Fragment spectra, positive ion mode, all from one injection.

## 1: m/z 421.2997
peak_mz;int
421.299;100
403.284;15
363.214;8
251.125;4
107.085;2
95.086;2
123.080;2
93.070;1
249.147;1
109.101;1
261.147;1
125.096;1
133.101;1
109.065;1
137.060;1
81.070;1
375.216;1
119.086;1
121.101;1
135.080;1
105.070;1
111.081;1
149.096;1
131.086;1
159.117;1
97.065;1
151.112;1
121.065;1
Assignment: Fragments with one fitting formula: 159.117 C12H15+, 151.112 C10H15O+, 133.101 C10H13+, 131.086 C10H11+, 123.080 C8H11O+, 119.086 C9H11+, 111.081 C7H11O+, 109.101 C8H13+, 109.065 C7H9O+, 107.085 C8H11+, 105.070 C8H9+, 97.065 C6H9O+, 95.086 C7H11+, 93.070 C7H9+, 81.070 C6H9+. Eluted at 4.5 min.

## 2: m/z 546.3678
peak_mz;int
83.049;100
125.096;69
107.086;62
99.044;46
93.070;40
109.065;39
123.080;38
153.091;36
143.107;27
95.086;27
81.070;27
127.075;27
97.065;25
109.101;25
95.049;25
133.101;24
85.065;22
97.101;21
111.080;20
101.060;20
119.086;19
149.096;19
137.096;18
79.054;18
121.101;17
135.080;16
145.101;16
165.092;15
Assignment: Fragments with one fitting formula: 145.101 C11H13+, 143.107 C8H15O2+, 137.096 C9H13O+, 133.101 C10H13+, 127.075 C7H11O2+, 119.086 C9H11+, 111.080 C7H11O+, 109.101 C8H13+, 109.065 C7H9O+, 107.086 C8H11+, 101.060 C5H9O2+, 99.044 C5H7O2+, 97.101 C7H13+, 97.065 C6H9O+, 95.086 C7H11+, 95.049 C6H7O+, 93.070 C7H9+, 85.065 C5H9O+, 83.049 C5H7O+, 81.070 C6H9+, 79.054 C6H7+. Eluted at 4.5 min.

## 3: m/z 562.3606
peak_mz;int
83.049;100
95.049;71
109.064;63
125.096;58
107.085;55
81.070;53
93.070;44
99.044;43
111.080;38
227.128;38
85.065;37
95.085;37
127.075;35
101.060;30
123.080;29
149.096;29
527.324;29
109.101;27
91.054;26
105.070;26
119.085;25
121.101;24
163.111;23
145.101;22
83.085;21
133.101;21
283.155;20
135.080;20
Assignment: Best ion formula, uncertain: C28H52NO10+. A better scan would help confirm this. Eluted at 4.5 min.
Peaks: 81.070 = C6H9+; 83.049 = C5H7O+; 83.085 = C6H11+; 85.065 = C5H9O+; 91.054 = C7H7+; 93.070 = C7H9+; 95.049 = C6H7O+; 95.085 = C7H11+; 99.044 = C5H7O2+; 101.060 = C5H9O2+; 105.070 = C8H9+; 107.085 = C8H11+; 109.064 = C7H9O+; 109.101 = C8H13+; 111.080 = C7H11O+; 119.085 = C9H11+; 123.080 = C8H11O+; 127.075 = C7H11O2+; 133.101 = C10H13+; 145.101 = C11H13+; 149.096 = C10H13O+; 227.128 = C12H19O4+; 283.155 = C15H23O5+; 527.324 = C28H47O9+ loss of H2O + NH3

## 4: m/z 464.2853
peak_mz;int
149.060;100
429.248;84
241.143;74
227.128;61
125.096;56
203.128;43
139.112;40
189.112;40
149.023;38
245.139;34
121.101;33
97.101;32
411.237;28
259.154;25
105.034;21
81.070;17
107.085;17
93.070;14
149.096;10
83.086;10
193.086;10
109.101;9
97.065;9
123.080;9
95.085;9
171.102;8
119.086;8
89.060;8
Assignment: Best ion formula, uncertain: C22H42NO9+. Eluted at 4.6 min.
Peaks: 81.070 = C6H9+; 83.086 = C6H11+; 89.060 = C4H9O2+; 93.070 = C7H9+; 95.085 = C7H11+; 97.065 = C6H9O+; 97.101 = C7H13+; 105.034 = C7H5O+; 107.085 = C8H11+; 109.101 = C8H13+; 119.086 = C9H11+; 123.080 = C8H11O+; 139.112 = C9H15O+; 149.023 = C8H5O3+; 149.060 = C9H9O2+; 149.096 = C10H13O+; 171.102 = C9H15O3+; 189.112 = C9H17O4+; 193.086 = C11H13O3+; 203.128 = C10H19O4+; 227.128 = C12H19O4+; 241.143 = C13H21O4+; 245.139 = C12H21O5+; 259.154 = C13H23O5+; 411.237 = C22H35O7+ loss of 2 H2O + NH3; 429.248 = C22H37O8+ loss of H2O + NH3

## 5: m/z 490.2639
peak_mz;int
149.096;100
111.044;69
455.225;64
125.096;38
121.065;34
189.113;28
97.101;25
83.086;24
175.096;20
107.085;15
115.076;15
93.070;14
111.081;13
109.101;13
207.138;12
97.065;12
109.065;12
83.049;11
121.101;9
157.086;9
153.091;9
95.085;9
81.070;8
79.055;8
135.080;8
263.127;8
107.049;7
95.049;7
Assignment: Fragments with one fitting formula: 157.086 C8H13O3+, 149.096 C10H13O+, 121.065 C8H9O+, 115.076 C6H11O2+, 111.081 C7H11O+, 111.044 C6H7O2+, 109.101 C8H13+, 109.065 C7H9O+, 107.085 C8H11+, 107.049 C7H7O+, 97.101 C7H13+, 97.065 C6H9O+, 95.085 C7H11+, 95.049 C6H7O+, 93.070 C7H9+, 83.086 C6H11+, 83.049 C5H7O+, 81.070 C6H9+, 79.055 C6H7+. Tentative formulas, best first: C27H40NO5S+ (100% of fragment height). Eluted at 4.6 min.

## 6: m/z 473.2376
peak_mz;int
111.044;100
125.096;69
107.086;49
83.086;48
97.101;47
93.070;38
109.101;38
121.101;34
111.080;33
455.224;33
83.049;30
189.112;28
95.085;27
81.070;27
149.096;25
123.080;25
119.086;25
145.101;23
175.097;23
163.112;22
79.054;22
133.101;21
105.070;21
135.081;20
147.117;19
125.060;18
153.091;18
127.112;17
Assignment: Tentative formulas, best first: C23H37O10+ (95% of fragment height). If C23H37O10+: peaks explained: 189.112 C9H17O4+, 175.097 C8H15O4+, 163.112 C11H15O+, 153.091 C9H13O2+, 149.096 C10H13O+, 147.117 C11H15+, 145.101 C11H13+, 133.101 C10H13+, 127.112 C8H15O+, 125.060 C7H9O2+, 123.080 C8H11O+, 119.086 C9H11+, 111.080 C7H11O+, 111.044 C6H7O2+, 109.101 C8H13+, 107.086 C8H11+, 105.070 C8H9+, 97.101 C7H13+, 95.085 C7H11+, 93.070 C7H9+, 83.086 C6H11+, 83.049 C5H7O+, 81.070 C6H9+, 79.054 C6H7+. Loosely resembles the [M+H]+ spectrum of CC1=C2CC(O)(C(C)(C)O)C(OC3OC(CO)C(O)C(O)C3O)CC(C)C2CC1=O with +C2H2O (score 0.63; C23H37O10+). Eluted at 4.6 min.

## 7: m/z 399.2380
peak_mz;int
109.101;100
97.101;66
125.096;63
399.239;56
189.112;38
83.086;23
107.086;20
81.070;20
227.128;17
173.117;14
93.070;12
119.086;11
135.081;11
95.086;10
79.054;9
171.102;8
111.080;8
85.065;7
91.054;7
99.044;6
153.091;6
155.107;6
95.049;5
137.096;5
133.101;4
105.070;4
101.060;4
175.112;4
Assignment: Ion C21H35O7+, likely [M+H]+ of C21H34O7; structure open. Eluted at 4.6 min.
Peaks: 79.054 = C6H7+; 81.070 = C6H9+; 83.086 = C6H11+; 85.065 = C5H9O+; 91.054 = C7H7+; 93.070 = C7H9+; 95.049 = C6H7O+; 95.086 = C7H11+; 97.101 = C7H13+; 99.044 = C5H7O2+; 105.070 = C8H9+; 107.086 = C8H11+; 109.101 = C8H13+; 111.080 = C7H11O+; 119.086 = C9H11+; 133.101 = C10H13+; 137.096 = C9H13O+; 153.091 = C9H13O2+; 155.107 = C9H15O2+; 171.102 = C9H15O3+; 173.117 = C9H17O3+; 189.112 = C9H17O4+; 227.128 = C12H19O4+; 399.239 = C21H35O7+ precursor

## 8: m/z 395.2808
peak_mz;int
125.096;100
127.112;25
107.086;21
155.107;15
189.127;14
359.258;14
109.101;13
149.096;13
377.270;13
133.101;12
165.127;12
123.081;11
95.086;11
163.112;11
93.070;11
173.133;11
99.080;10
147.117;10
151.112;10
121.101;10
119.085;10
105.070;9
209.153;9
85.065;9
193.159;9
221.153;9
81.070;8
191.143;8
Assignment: Neutral losses: H2O to 377.270. Tentative formulas, best first: C23H39O5+ (100% of fragment height); C24H35N4O+ (90% of fragment height). If C23H39O5+: fragment formulas: 377.270 C23H37O4+, 359.258 C23H35O3+, 221.153 C14H21O2+, 209.153 C13H21O2+, 193.159 C13H21O+, 191.143 C13H19O+, 189.127 C13H17O+, 173.133 C13H17+, 165.127 C11H17O+, 163.112 C11H15O+, 155.107 C9H15O2+, 151.112 C10H15O+, 149.096 C10H13O+, 147.117 C11H15+, 133.101 C10H13+, 127.112 C8H15O+, 123.081 C8H11O+, 119.085 C9H11+, 109.101 C8H13+, 107.086 C8H11+, 105.070 C8H9+, 99.080 C6H11O+, 95.086 C7H11+, 93.070 C7H9+, 85.065 C5H9O+, 81.070 C6H9+. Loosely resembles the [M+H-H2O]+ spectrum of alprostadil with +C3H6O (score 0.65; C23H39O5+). Eluted at 4.6 min.

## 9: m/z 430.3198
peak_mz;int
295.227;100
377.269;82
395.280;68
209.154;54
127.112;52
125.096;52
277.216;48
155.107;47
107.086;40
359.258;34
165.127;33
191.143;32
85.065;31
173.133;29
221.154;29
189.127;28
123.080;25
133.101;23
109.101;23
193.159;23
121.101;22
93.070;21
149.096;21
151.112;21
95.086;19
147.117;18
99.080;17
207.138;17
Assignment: Fragments with one fitting formula: 173.133 C13H17+, 165.127 C11H17O+, 155.107 C9H15O2+, 151.112 C10H15O+, 149.096 C10H13O+, 147.117 C11H15+, 133.101 C10H13+, 127.112 C8H15O+, 123.080 C8H11O+, 109.101 C8H13+, 107.086 C8H11+, 99.080 C6H11O+, 95.086 C7H11+, 93.070 C7H9+, 85.065 C5H9O+. Eluted at 4.6 min.

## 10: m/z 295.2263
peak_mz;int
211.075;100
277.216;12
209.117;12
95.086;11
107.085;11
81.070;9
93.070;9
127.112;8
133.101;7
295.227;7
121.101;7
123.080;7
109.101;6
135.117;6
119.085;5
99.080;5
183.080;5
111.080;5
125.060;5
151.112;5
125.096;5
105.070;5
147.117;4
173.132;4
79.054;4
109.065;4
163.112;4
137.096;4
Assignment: Ion C18H31O3+, likely [M+H]+ of C18H30O3; structure open. Much of the strong signal is not assigned to this ion. Eluted at 4.6 min.

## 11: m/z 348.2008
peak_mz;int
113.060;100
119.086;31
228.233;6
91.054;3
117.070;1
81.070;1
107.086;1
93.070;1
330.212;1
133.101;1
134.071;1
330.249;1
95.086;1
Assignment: Tentatively Tetraethylene glycol dimethacrylate, C=C(C)C(=O)OCCOCCOCCOCCOC(=O)C(=C)C (C16H26O7, [M+NH4]+). Eluted at 4.6 min.
Candidates for C16H26O7 [M+NH4]+, with the chance of each: Tetraethylene glycol dimethacrylate, C=C(C)C(=O)OCCOCCOCCOCCOC(=O)C(=C)C, p=0.51; none of these, p=0.49
Peaks: 113.060 = C6H9O2+; 119.086 = C9H11+

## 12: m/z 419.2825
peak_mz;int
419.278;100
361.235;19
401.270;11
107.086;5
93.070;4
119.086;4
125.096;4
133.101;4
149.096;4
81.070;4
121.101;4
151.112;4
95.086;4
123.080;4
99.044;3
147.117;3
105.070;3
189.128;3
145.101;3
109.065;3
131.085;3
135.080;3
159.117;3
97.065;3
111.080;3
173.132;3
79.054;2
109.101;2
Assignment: Fragments with one fitting formula: 173.132 C13H17+, 159.117 C12H15+, 151.112 C10H15O+, 149.096 C10H13O+, 147.117 C11H15+, 145.101 C11H13+, 133.101 C10H13+, 131.085 C10H11+, 123.080 C8H11O+, 119.086 C9H11+, 111.080 C7H11O+, 109.101 C8H13+, 109.065 C7H9O+, 107.086 C8H11+, 105.070 C8H9+, 99.044 C5H7O2+, 97.065 C6H9O+, 95.086 C7H11+, 93.070 C7H9+, 81.070 C6H9+, 79.054 C6H7+. Eluted at 4.6 min.

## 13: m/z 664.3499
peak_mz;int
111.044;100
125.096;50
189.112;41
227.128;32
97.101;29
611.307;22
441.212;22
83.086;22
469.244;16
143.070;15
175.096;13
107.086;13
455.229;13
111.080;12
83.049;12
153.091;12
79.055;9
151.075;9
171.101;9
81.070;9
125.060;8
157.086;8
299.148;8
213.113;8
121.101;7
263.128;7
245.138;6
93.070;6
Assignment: Fragments with one fitting formula: 171.101 C9H15O3+, 157.086 C8H13O3+, 143.070 C7H11O3+, 125.060 C7H9O2+, 111.080 C7H11O+, 111.044 C6H7O2+, 107.086 C8H11+, 97.101 C7H13+, 93.070 C7H9+, 83.086 C6H11+, 83.049 C5H7O+, 81.070 C6H9+, 79.055 C6H7+. Tentative formulas, best first: C38H50NO9+ (100% of fragment height). Eluted at 4.7 min.

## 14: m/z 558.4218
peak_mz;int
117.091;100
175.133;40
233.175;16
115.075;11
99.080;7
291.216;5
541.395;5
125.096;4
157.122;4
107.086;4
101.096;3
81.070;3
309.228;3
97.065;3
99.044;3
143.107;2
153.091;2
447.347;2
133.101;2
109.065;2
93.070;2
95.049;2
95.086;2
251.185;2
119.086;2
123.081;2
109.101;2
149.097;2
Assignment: Tentatively PPG (9), CC(O)COC(C)COC(C)COC(C)COC(C)COC(C)COC(C)COC(C)COC(C)CO (C27H56O10, [M+NH4]+). Likely class: Organooxygen compounds. Eluted at 4.7 min.
Candidates for C27H56O10 [M+NH4]+, with the chance of each: PPG (9), CC(O)COC(C)COC(C)COC(C)COC(C)COC(C)COC(C)COC(C)COC(C)CO, p=0.66; none of these, p=0.34
Peaks: 99.080 = C6H11O+; 115.075 = C6H11O2+; 117.091 = C6H13O2+; 175.133 = C9H19O3+; 233.175 = C12H25O4+; 291.216 = C15H31O5+; 541.395 = C27H57O10+ loss of NH3

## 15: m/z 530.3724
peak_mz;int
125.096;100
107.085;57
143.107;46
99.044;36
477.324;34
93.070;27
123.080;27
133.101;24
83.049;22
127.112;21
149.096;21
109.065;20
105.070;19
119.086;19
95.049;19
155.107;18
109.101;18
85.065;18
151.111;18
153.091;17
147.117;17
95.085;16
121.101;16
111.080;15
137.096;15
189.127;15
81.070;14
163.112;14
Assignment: Fragments with one fitting formula: 163.112 C11H15O+, 155.107 C9H15O2+, 149.096 C10H13O+, 147.117 C11H15+, 143.107 C8H15O2+, 137.096 C9H13O+, 133.101 C10H13+, 127.112 C8H15O+, 123.080 C8H11O+, 119.086 C9H11+, 111.080 C7H11O+, 109.101 C8H13+, 109.065 C7H9O+, 107.085 C8H11+, 105.070 C8H9+, 99.044 C5H7O2+, 95.085 C7H11+, 95.049 C6H7O+, 93.070 C7H9+, 85.065 C5H9O+, 83.049 C5H7O+, 81.070 C6H9+. Eluted at 4.7 min.

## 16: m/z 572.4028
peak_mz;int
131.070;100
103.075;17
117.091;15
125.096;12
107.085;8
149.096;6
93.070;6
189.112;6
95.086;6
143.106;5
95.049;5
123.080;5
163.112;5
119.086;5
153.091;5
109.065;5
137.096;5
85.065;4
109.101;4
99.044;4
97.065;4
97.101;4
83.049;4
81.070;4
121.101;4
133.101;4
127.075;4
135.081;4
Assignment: Best ion formula, uncertain: C27H58NO11+. A better scan would help confirm this. Eluted at 4.7 min.
Peaks: 85.065 = C5H9O+; 93.070 = C7H9+; 95.049 = C6H7O+; 95.086 = C7H11+; 97.065 = C6H9O+; 97.101 = C7H13+; 99.044 = C5H7O2+; 103.075 = C5H11O2+; 107.085 = C8H11+; 109.065 = C7H9O+; 109.101 = C8H13+; 117.091 = C6H13O2+; 119.086 = C9H11+; 123.080 = C8H11O+; 131.070 = C6H11O3+; 137.096 = C9H13O+; 143.106 = C8H15O2+; 149.096 = C10H13O+; 153.091 = C9H13O2+; 163.112 = C11H15O+; 189.112 = C9H17O4+

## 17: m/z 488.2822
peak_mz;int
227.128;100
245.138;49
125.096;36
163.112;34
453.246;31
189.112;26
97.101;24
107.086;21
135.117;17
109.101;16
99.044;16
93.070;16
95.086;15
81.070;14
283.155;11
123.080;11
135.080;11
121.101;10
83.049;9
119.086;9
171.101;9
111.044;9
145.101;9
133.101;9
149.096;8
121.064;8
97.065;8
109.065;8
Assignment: Neutral losses: H2O + NH3 to 453.246. Fragments with one fitting formula: 163.112 C11H15O+, 149.096 C10H13O+, 145.101 C11H13+, 135.117 C10H15+, 133.101 C10H13+, 123.080 C8H11O+, 119.086 C9H11+, 111.044 C6H7O2+, 109.101 C8H13+, 109.065 C7H9O+, 107.086 C8H11+, 97.101 C7H13+, 97.065 C6H9O+, 95.086 C7H11+, 93.070 C7H9+, 83.049 C5H7O+, 81.070 C6H9+. Eluted at 4.7 min.

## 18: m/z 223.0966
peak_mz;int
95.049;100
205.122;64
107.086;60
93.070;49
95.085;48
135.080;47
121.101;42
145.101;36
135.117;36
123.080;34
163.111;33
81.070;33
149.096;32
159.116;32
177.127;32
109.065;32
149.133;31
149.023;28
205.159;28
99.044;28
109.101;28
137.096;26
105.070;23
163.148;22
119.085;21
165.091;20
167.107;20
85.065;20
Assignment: Ion C12H15O4+, likely [M+H]+ of C12H14O4; structure open. Eluted at 4.7 min.
Peaks: 81.070 = C6H9+; 85.065 = C5H9O+; 93.070 = C7H9+; 95.049 = C6H7O+; 95.085 = C7H11+; 99.044 = C5H7O2+; 105.070 = C8H9+; 107.086 = C8H11+; 109.065 = C7H9O+; 109.101 = C8H13+; 119.085 = C9H11+; 123.080 = C8H11O+; 135.117 = C10H15+ loss of C2O4; 137.096 = C9H13O+ loss of C3H2O3; 145.101 = C11H13+ loss of CH2O4; 149.023 = C8H5O3+ loss of C4H10O; 149.096 = C10H13O+ loss of C2H2O3; 165.091 = C10H13O2+ loss of C2H2O2; 167.107 = C10H15O2+ loss of C2O2

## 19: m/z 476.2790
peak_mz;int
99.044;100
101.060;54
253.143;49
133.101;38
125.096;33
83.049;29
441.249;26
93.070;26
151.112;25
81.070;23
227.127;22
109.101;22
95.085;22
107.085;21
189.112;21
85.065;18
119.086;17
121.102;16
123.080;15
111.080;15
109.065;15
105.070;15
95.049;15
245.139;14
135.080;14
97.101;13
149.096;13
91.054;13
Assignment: Tentative formulas, best first: C30H38NO4+ (95% of fragment height); C23H43NO7P+ (95% of fragment height). If right, neutral C30H37NO4, [M+H]+. If C30H38NO4+: fragment formulas: 253.143 C14H21O4+, 227.127 C12H19O4+, 189.112 C9H17O4+, 151.112 C10H15O+, 149.096 C10H13O+, 133.101 C10H13+, 123.080 C8H11O+, 119.086 C9H11+, 111.080 C7H11O+, 109.101 C8H13+, 109.065 C7H9O+, 107.085 C8H11+, 105.070 C8H9+, 101.060 C5H9O2+, 99.044 C5H7O2+, 97.101 C7H13+, 95.085 C7H11+, 95.049 C6H7O+, 93.070 C7H9+, 91.054 C7H7+, 85.065 C5H9O+, 83.049 C5H7O+, 81.070 C6H9+. Eluted at 4.7 min.

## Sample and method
Source given for the study: Homo sapiens
MS platform: Q Exactive
Preparation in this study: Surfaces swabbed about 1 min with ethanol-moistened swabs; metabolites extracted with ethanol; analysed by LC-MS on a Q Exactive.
Extract: ethanol
Material: surface swab
Setting: house
Title: Homechem LCMS data
Repository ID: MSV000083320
